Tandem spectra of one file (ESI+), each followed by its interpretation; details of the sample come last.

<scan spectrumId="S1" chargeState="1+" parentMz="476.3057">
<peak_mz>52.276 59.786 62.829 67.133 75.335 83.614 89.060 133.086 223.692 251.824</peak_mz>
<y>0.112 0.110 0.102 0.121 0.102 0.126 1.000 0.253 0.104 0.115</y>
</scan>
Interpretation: Likely decaethylene glycol, OCCOCCOCCOCCOCCOCCOCCOCCOCCOCCO (C20H42O11, [M+NH4]+). Confidence 0.83. RT 58 s. Energy setting: 50.
Ranked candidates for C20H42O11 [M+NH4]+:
- decaethylene glycol, OCCOCCOCCOCCOCCOCCOCCOCCOCCOCCO: 0.83
- none of these: 0.17
Peak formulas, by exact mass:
- 133.086 C6H13O3+
- 89.060 C4H9O2+

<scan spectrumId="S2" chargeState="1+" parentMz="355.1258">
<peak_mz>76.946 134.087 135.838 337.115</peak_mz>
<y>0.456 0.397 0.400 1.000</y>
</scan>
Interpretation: Tentative composition C17H20N2NaO5+. This ion alone may not settle the call. Much of the strong signal is not assigned to this ion. RT 54 s. Energy setting: 50.

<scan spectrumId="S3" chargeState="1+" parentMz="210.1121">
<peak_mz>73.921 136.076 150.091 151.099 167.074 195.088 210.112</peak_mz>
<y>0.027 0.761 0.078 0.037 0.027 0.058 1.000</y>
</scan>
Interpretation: Ion C11H16NO3+, likely [M+H]+ of C11H15NO3; structure open. Confidence 0.87. RT 55 s. Energy setting: 50.
Ranked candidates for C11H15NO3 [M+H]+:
- methyl 2-[4-(dimethylamino)phenyl]-2-hydroxyacetate, COC(=O)C(O)c1ccc(N(C)C)cc1: 0.10
- none of these: 0.90
Peak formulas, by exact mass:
- 210.112 C11H16NO3+ (precursor)
- 150.091 C9H12NO+ loss of C2H4O2
- 136.076 C8H10NO+ loss of C3H6O2

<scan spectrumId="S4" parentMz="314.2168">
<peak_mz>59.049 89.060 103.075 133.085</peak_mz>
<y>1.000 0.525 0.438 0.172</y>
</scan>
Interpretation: Likely hexaethylene glycol monomethyl ether, COCCOCCOCCOCCOCCOCCO (C13H28O7, [M+NH4]+). Likely class: Organooxygen compounds. Confidence 0.72. RT 55 s. Energy setting: 50.
Ranked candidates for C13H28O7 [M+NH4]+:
- hexaethylene glycol monomethyl ether, COCCOCCOCCOCCOCCOCCO: 0.72
- none of these: 0.28
Peak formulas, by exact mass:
- 133.085 C6H13O3+
- 103.075 C5H11O2+
- 89.060 C4H9O2+
- 59.049 C3H7O+

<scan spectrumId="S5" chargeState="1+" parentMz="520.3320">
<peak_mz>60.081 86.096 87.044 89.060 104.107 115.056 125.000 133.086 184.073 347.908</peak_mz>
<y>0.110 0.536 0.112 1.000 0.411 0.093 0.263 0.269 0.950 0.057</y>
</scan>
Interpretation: Fragments with one fitting formula: 133.086 C6H13O3+, 104.107 C5H14NO+, 89.060 C4H9O2+, 87.044 C4H7O2+, 86.096 C5H12N+, 60.081 C3H10N+. No formula scored well. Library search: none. RT 57 s. Energy setting: 50.

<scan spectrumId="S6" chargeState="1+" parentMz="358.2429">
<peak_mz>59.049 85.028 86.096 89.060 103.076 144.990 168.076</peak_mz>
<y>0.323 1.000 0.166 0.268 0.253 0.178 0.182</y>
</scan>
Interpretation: [M+NH4]+ of C15H32O8; best candidate, uncertain: COCCOCCOCCOCCOCCOCCOCCO. Likely class: Organooxygen compounds. Confidence 0.62. RT 56 s. Energy setting: 50.
Ranked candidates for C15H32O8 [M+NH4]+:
- COCCOCCOCCOCCOCCOCCOCCO: 0.62
- none of these: 0.38
Peak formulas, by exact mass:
- 103.076 C5H11O2+
- 89.060 C4H9O2+
- 85.028 C4H5O2+
- 59.049 C3H7O+

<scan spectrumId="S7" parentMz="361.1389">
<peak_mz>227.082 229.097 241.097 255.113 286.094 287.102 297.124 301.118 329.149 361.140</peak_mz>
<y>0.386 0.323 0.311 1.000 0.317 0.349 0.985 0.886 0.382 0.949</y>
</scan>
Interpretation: Tentative composition C18H21N2O6+. Confidence 0.79. The spectrum may be mixed. RT 54 s. Energy setting: 50.
Peak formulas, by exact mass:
- 361.140 C18H21N2O6+ (precursor)
- 301.118 C16H17N2O4+ loss of C2H4O2
- 297.124 C17H17N2O3+ loss of CH2O2 + H2O
- 287.102 C15H15N2O4+ loss of C3H6O2
- 286.094 C15H14N2O4+•
- 255.113 C15H15N2O2+
- 241.097 C14H13N2O2+
- 229.097 C13H13N2O2+
- 227.082 C13H11N2O2+

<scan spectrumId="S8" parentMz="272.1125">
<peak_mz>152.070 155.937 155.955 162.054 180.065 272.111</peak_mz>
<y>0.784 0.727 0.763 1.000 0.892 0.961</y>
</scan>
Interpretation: Tentative composition C12H18NO6+. Confidence 0.79. The spectrum may be mixed. RT 51 s. Energy setting: 50.
Ranked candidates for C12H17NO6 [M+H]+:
- CCOC(=O)C(O)C(O)(O)c1c(C)[nH]c(C=O)c1C: 0.10
- none of these: 0.90
Peak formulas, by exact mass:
- 272.111 C12H18NO6+ (precursor)
- 180.065 C9H10NO3+ loss of C3H8O3
- 162.054 C9H8NO2+
- 152.070 C8H10NO2+

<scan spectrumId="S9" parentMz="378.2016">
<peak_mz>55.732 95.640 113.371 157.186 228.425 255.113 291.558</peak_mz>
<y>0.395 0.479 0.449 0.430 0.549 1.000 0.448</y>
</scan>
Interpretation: The ion is C19H28N3O5+. This ion alone may not settle the call. Much of the strong signal is not assigned to this ion. RT 53 s. Energy setting: 50.

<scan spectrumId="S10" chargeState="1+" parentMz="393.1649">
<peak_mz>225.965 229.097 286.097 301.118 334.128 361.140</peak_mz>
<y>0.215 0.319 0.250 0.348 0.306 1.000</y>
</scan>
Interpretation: Tentative composition C19H25N2O7+. Confidence 0.70. RT 54 s. Energy setting: 50.
Peak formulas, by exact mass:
- 361.140 C18H21N2O6+ loss of CH4O
- 334.128 C17H20NO6+ loss of C2H5NO
- 301.118 C16H17N2O4+ loss of C3H8O3
- 229.097 C13H13N2O2+

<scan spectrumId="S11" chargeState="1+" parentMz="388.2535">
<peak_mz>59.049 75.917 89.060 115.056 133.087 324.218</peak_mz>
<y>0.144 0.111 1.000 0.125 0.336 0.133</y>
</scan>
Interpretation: Likely Octaethylene glycol, OCCOCCOCCOCCOCCOCCOCCOCCO (C16H34O9, [M+NH4]+). Confidence 0.85. RT 58 s. Energy setting: 50.
Ranked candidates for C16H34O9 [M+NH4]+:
- Octaethylene glycol, OCCOCCOCCOCCOCCOCCOCCOCCO: 0.85
- none of these: 0.15
Peak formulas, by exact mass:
- 133.087 C6H13O3+
- 89.060 C4H9O2+
- 59.049 C3H7O+

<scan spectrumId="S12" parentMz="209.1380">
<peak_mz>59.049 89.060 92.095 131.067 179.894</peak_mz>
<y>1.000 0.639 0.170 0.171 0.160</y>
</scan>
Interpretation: Likely COCCOCCOCCOCCO (C9H20O5, [M+H]+). Likely class: Organooxygen compounds. Confidence 0.80. RT 57 s. Energy setting: 50.
Ranked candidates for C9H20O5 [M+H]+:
- COCCOCCOCCOCCO: 0.80
- none of these: 0.20
Peak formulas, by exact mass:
- 89.060 C4H9O2+
- 59.049 C3H7O+

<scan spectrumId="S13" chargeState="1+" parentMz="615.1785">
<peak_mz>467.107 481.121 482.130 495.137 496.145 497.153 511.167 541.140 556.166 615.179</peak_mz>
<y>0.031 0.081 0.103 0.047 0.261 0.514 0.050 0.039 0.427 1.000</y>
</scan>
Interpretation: No formula scored well. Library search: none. RT 55 s. Energy setting: 50.

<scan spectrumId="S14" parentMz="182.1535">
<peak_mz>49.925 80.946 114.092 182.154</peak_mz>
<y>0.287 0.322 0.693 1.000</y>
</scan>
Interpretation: Ion C11H20NO+, likely [M+H]+ of C11H19NO; structure open. Confidence 0.78. RT 51 s. Energy setting: 50.
Peak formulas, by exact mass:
- 182.154 C11H20NO+ (precursor)
- 114.092 C6H12NO+ loss of C5H8

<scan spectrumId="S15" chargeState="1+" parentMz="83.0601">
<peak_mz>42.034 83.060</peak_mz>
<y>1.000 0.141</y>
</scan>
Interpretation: The ion is C4H7N2+. A better scan would help confirm this. Confidence 0.98. RT 56 s. Energy setting: 50.
Peak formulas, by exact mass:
- 83.060 C4H7N2+ (precursor)
- 42.034 C2H4N+ loss of C2H3N

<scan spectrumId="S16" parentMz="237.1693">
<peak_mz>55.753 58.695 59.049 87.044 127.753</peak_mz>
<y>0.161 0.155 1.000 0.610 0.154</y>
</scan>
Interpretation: Ion C11H25O5+, likely [M+H]+ of C11H24O5; structure open. Likely class: Organooxygen compounds. Confidence 0.97. RT 55 s. Energy setting: 50.
Ranked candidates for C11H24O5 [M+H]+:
- 1,1-diethoxy-2-[2-(2-methoxyethoxy)ethoxy]ethane, CCOC(COCCOCCOC)OCC: 0.36
- none of these: 0.64
Peak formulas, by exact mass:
- 87.044 C4H7O2+
- 59.049 C3H7O+

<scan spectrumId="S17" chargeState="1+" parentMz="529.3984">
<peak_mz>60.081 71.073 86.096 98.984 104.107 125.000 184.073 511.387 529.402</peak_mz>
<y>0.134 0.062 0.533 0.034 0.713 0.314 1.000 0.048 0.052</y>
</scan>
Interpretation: Candidate ion formulas, none certain: C32H53N2O4+ 0.76. Under C32H53N2O4+: assigned ions: 104.107 C5H14NO+, 86.096 C5H12N+, 60.081 C3H10N+. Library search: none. RT 58 s. Energy setting: 50.

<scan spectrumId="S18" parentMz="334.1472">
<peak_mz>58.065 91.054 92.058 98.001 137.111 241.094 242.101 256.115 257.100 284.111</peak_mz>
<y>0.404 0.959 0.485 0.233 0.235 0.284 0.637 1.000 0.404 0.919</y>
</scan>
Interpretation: Tentative composition C17H21N2O5+. What was isolated is the M+1 isotope of that ion. RT 53 s. Energy setting: 50.

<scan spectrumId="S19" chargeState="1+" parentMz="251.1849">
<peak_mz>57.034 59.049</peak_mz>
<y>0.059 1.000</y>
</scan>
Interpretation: [M+H]+ of C12H26O5; best candidate, uncertain: Tetrapropylene glycol, CC(O)COC(C)COC(C)COC(C)CO. Likely class: Organooxygen compounds. Confidence 0.53. RT 51 s. Energy setting: 50.
Ranked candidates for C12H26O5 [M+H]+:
- Tetrapropylene glycol, CC(O)COC(C)COC(C)COC(C)CO: 0.53
- CC(O)COCC(C)OC(C)COCC(C)O: 0.07
- 1-[2-[2-(2-hydroxypropoxy)propoxy]propoxy]propan-2-ol, CC(O)COCC(C)OCC(C)OCC(C)O: 0.06
- 3-[3-[3-(3-hydroxypropoxy)propoxy]propoxy]propan-1-ol, OCCCOCCCOCCCOCCCO: 0.04
- none of these: 0.30
Peak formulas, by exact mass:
- 59.049 C3H7O+
- 57.034 C3H5O+

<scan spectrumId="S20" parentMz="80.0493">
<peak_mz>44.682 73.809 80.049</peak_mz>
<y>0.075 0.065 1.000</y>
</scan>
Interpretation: The ion is C5H6N+. Possibly formed in the source. RT 55 s. Energy setting: 50.

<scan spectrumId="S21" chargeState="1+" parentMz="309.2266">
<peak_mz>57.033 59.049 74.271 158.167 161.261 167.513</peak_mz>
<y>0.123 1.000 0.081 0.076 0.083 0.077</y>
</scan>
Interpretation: Likely PPG (5), CC(O)COC(C)COC(C)COC(C)COC(C)CO or a close isomer (C15H32O6, [M+H]+). Likely class: Organooxygen compounds. Confidence 0.74. RT 55 s. Energy setting: 50.
Ranked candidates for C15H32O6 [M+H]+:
- PPG (5), CC(O)COC(C)COC(C)COC(C)COC(C)CO: 0.46
- CC(O)COC(C)COCC(C)OCC(C)OCC(C)O: 0.09
- 1,2,3-Tris((1-ethoxy)ethoxy)propane, CCOC(C)OCC(COC(C)OCC)OC(C)OCC: 0.07
- none of these: 0.38
Peak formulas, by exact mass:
- 59.049 C3H7O+
- 57.033 C3H5O+

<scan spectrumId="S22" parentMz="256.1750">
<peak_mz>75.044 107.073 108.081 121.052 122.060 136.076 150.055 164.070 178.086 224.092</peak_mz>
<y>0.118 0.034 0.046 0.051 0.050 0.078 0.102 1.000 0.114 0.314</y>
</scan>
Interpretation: The ion is C10H26NO6+. A better scan would help confirm this. Much of the strong signal is not assigned to this ion. The spectrum may be mixed. RT 52 s. Energy setting: 50.

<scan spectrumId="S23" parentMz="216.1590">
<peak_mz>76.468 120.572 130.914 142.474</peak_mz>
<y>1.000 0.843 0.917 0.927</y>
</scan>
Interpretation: Tentative composition C11H22NO3+. A better scan would help confirm this. Much of the strong signal is not assigned to this ion. RT 55 s. Energy setting: 50.

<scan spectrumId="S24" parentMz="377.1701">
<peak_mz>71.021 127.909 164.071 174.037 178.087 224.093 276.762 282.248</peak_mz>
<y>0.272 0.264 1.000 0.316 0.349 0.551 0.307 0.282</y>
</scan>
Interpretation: Tentative composition C19H25N2O6+. This ion alone may not settle the call. RT 54 s. Energy setting: 50.

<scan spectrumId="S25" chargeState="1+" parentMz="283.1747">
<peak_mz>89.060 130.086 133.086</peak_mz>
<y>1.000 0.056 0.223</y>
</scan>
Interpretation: Likely Hexaethylene glycol, OCCOCCOCCOCCOCCOCCO (C12H26O7, [M+H]+). Likely class: Organooxygen compounds. Confidence 0.82. RT 57 s. Energy setting: 50.
Ranked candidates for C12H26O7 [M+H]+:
- Hexaethylene glycol, OCCOCCOCCOCCOCCOCCO: 0.82
- none of these: 0.18
Peak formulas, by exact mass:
- 133.086 C6H13O3+
- 89.060 C4H9O2+

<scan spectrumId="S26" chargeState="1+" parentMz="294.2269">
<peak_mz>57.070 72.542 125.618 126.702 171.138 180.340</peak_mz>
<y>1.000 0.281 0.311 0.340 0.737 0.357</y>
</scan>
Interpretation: [M+NH4]+ of C14H28O5; a weak lead is 2-[2-(2-hydroxyethoxy)ethoxy]ethyl 2-ethylhexanoate, CCCCC(CC)C(=O)OCCOCCOCCO or something close to it. Much of the strong signal is not assigned to this ion. RT 51 s. Energy setting: 50.

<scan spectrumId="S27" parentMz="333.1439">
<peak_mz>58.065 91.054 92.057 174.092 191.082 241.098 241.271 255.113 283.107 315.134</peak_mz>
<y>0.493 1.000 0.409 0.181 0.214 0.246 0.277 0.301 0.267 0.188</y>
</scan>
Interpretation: Tentative composition C17H21N2O5+. Confidence 0.53. RT 56 s. Energy setting: 50.
Peak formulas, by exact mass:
- 315.134 C17H19N2O4+ loss of H2O
- 283.107 C16H15N2O3+ loss of CH6O2
- 255.113 C15H15N2O2+ loss of C2H6O3
- 241.098 C14H13N2O2+ loss of C3H8O3
- 191.082 C10H11N2O2+
- 174.092 C11H12NO+
- 91.054 C7H7+
- 58.065 C3H8N+

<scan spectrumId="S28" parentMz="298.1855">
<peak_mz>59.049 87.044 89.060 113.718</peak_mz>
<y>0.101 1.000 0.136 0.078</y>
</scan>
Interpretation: Ion C12H28NO7+, likely [M+NH4]+ of C12H24O7; structure open. Confidence 0.99. RT 54 s. Energy setting: 50.
Peak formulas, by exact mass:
- 89.060 C4H9O2+
- 87.044 C4H7O2+
- 59.049 C3H7O+

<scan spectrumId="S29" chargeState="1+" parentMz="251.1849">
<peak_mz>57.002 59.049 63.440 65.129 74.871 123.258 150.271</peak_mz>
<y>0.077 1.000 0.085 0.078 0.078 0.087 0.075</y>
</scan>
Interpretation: Ion C12H27O5+, likely [M+H]+ of C12H26O5; structure open. Likely class: Organooxygen compounds. A better scan would help confirm this. Confidence 0.92. RT 55 s. Energy setting: 50.
Ranked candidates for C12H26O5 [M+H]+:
- Tetrapropylene glycol, CC(O)COC(C)COC(C)COC(C)CO: 0.47
- CC(O)COC(C)COCC(C)OCC(C)O: 0.05
- 1-[2-[2-(2-hydroxypropoxy)propoxy]propoxy]propan-2-ol, CC(O)COCC(C)OCC(C)OCC(C)O: 0.04
- CC(O)COCC(C)OC(C)COCC(C)O: 0.04
- 3-[3-[3-(3-hydroxypropoxy)propoxy]propoxy]propan-1-ol, OCCCOCCCOCCCOCCCO: 0.04
- none of these: 0.36
Peak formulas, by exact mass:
- 59.049 C3H7O+

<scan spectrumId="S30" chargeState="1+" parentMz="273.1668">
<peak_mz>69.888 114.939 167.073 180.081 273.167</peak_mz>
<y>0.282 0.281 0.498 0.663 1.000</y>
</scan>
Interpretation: The ion is C12H26NaO5+. This ion alone may not settle the call. Much of the strong signal is not assigned to this ion. RT 53 s. Energy setting: 50.

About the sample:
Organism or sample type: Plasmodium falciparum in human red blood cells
Acquired on: Thermo Orbitrap Exploris 240
Material: red blood cells
Strain: PfD7-GFP
Health: infected
Time: 12 h
Dose: 41 µM
Sample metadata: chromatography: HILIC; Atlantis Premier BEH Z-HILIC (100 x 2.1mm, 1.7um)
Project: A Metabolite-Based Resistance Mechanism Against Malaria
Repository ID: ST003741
